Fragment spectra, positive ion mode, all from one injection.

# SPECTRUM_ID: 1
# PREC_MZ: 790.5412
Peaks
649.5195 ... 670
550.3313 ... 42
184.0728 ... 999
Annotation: Ion formula probably C45H77NO8P+. Likely class: Glycerophospholipids. Confidence 0.83. RT 6.3 min.
Annotated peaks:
550.3313 C30H49NO6P+
184.0728 C9H12O4+•

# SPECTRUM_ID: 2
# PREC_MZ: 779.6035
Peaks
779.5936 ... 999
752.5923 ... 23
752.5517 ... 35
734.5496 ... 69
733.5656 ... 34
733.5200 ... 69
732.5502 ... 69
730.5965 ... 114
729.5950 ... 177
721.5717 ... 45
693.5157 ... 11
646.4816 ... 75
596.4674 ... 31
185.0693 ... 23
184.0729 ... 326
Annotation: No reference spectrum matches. Formula: undetermined. Neutral losses: C2H7N to 734.5496, C2H6O to 733.5656. RT 6.0 min.

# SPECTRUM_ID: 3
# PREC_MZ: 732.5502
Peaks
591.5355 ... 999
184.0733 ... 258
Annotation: Ion formula probably C40H79NO8P+. Likely class: Glycerophospholipids. A better scan would help confirm this. Confidence 0.89. RT 7.0 min.
Annotated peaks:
591.5355 C38H71O4+ (loss of C2H8NO4P)
184.0733 C5H15NO4P+

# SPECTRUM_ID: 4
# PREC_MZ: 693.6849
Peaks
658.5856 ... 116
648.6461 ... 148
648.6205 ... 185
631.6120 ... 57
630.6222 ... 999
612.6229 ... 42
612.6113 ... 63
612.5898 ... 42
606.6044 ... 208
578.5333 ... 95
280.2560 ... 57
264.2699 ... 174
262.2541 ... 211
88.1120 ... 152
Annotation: Likely inorganic or metal-containing ion. Confidence 0.80. RT 8.5 min.

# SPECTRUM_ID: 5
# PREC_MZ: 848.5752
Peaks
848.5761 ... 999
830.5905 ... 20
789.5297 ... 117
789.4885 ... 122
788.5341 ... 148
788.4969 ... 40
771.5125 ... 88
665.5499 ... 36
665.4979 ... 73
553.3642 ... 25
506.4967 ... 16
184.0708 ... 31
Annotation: A weak lead: PC 38:4;O, C46H84NO9P, [M+Na]+. A better scan would help confirm this. Confidence 0.63. RT 5.4 min.
Annotated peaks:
848.5761 C46H84NNaO9P+ precursor
789.5297 C43H77NNaO8P+•
788.5341 C44H78NaO8P+•

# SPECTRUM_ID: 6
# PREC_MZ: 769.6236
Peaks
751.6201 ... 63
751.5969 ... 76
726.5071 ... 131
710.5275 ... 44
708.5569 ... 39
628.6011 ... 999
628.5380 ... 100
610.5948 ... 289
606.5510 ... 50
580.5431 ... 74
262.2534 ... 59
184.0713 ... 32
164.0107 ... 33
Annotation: Composition C44H86N2O6P+; not identified further. RT 7.3 min.

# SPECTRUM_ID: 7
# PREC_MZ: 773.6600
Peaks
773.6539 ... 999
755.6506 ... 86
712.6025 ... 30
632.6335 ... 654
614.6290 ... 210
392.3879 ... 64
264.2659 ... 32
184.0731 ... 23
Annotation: A weak lead: PE-Cer 42:1;O2, C44H89N2O6P, [M+H]+. Confidence 0.70. RT 8.2 min.
Annotated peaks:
773.6539 C44H90N2O6P+ precursor
712.6025 C42H83NO5P+ (loss of C2H7NO)
632.6335 C42H82NO2+ (loss of C2H8NO4P)
614.6290 C42H80NO+ (loss of C2H10NO5P)
392.3879 C26H50NO+

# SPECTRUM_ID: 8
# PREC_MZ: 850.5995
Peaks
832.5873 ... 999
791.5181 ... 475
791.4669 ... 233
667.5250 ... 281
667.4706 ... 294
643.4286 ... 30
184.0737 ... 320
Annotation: Probably PC 40:6;O, C48H84NO9P, as [M+H]+. Confidence 0.79. RT 5.3 min.
Annotated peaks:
832.5873 C48H83NO8P+ (loss of H2O)
667.5250 C43H72O3P+ (loss of C5H13NO6)
667.4706 C38H68O7P+ (loss of C10H17NO2)
184.0737 C5H15NO4P+

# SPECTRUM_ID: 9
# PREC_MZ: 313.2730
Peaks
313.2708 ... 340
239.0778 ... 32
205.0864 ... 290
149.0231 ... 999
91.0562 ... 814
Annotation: Composition C19H37O3+; not identified further. Possibly formed in the source. RT 7.9 min.

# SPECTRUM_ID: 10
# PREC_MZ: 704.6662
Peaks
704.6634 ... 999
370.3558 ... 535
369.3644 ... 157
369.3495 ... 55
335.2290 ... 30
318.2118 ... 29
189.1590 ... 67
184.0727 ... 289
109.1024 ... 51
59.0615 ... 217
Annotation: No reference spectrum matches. Formula: undetermined. Small ions: 109.1024 C8H13+, 59.0615 C2H7N2+. RT 8.1 min.

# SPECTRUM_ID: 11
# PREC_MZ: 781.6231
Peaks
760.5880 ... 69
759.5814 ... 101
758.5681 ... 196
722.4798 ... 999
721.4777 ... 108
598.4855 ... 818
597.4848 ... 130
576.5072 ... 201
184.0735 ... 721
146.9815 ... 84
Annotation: Composition C45H86N2O6P+; not identified further. RT 6.2 min.

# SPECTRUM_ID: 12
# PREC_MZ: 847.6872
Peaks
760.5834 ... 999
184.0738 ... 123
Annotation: Probably PC 39:1, C47H92NO8P, as [M+NH4]+. Confidence 0.86. RT 6.6 min.
Annotated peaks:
760.5834 C42H83NO8P+ (loss of C5H13N)
184.0738 C5H15NO4P+

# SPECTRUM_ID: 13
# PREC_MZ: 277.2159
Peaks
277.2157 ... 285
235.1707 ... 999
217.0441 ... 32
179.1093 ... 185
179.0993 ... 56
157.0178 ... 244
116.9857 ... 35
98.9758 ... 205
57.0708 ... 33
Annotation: Ion C18H29O2+, likely [M+H]+ of C18H28O2; structure open. A better scan would help confirm this. Confidence 0.75. RT 5.6 min.
Annotated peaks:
277.2157 C18H29O2+ precursor
235.1707 C15H23O2+ (loss of C3H6)

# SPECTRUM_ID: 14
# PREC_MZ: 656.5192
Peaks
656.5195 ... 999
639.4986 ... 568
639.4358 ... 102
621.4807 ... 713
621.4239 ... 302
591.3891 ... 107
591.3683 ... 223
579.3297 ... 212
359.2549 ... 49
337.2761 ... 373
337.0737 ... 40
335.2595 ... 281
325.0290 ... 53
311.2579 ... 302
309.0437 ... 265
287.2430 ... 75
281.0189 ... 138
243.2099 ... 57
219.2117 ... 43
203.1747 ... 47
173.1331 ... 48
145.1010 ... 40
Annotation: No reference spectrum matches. Formula: undetermined. Neutral losses: H2O + NH3 to 621.4807. Small ions: 173.1331 C13H17+, 145.1010 C11H13+. RT 6.9 min.

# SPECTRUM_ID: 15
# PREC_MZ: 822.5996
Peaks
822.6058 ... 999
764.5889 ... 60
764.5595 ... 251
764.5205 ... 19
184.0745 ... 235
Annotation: Ion formula probably C47H85NO8P+. Confidence 0.74. RT 6.0 min.
Annotated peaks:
822.6058 C47H85NO8P+ precursor
764.5595 C44H79NO7P+ (loss of C3H6O)
764.5205 C43H75NO8P+ (loss of C4H10)
184.0745 C5H15NO4P+

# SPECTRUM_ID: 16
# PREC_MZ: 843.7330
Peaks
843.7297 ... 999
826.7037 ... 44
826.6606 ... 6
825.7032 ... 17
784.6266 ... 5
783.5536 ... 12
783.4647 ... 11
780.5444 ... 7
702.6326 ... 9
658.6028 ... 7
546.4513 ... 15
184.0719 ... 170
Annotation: Ion formula probably C49H100N2O6P+. RT 8.6 min.

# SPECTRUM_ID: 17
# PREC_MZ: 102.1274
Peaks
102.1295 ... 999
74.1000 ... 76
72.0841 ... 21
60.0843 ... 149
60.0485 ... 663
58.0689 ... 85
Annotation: Ion formula probably C6H16N+. RT 7.5 min.

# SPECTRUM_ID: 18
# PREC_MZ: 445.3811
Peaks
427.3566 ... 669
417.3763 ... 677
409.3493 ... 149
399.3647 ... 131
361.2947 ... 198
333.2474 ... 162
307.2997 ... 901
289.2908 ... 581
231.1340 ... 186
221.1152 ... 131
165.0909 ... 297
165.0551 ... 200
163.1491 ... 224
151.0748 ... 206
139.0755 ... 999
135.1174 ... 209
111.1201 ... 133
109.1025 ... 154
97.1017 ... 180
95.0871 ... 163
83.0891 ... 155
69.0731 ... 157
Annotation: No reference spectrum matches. Ranked ion formulas (unconfirmed): C28H49N2O2+, score 0.24. Small ions: 163.1491 C12H19+, 135.1174 C10H15+, 109.1025 C8H13+, 97.1017 C7H13+. RT 5.9 min.

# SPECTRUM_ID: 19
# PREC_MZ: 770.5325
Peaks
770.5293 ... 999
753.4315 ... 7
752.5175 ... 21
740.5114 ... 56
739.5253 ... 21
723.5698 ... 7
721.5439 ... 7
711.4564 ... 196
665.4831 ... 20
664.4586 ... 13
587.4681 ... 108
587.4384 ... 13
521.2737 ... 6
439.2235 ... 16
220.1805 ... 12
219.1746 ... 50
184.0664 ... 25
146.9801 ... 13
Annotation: Ion formula probably C40H78NNaO9P+. Confidence 0.53. RT 5.2 min.
Annotated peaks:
770.5293 C40H78NNaO9P+ precursor
711.4564 C37H69NaO9P+ (loss of C3H9N)
439.2235 C21H37NaO6P+
219.1746 C15H23O+

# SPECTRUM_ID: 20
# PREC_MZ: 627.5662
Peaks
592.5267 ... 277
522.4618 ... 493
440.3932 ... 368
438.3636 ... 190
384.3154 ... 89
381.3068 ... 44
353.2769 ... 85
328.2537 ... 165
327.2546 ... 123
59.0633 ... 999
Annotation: Ion formula probably C37H75N2O5+. This ion alone may not settle the call. RT 7.9 min.

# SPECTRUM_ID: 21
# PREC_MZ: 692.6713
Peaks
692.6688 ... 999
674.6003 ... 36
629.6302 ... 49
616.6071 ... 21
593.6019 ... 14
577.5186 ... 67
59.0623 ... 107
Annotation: Likely inorganic or metal-containing ion. A better scan would help confirm this. Confidence 0.54. RT 8.2 min.

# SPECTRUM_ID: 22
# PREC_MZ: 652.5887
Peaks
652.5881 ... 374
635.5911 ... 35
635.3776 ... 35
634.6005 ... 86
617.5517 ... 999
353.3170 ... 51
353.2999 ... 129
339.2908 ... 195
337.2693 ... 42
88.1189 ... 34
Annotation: Ion C40H78NO5+, likely [M+NH4]+ of C40H74O5; structure open. A better scan would help confirm this. Confidence 0.92. RT 8.3 min.
Annotated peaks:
652.5881 C40H78NO5+ precursor
617.5517 C40H73O4+ (loss of H2O + NH3)
339.2908 C21H39O3+

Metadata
Sample metadata: run type: pooled QC; method: positive ion mode
Data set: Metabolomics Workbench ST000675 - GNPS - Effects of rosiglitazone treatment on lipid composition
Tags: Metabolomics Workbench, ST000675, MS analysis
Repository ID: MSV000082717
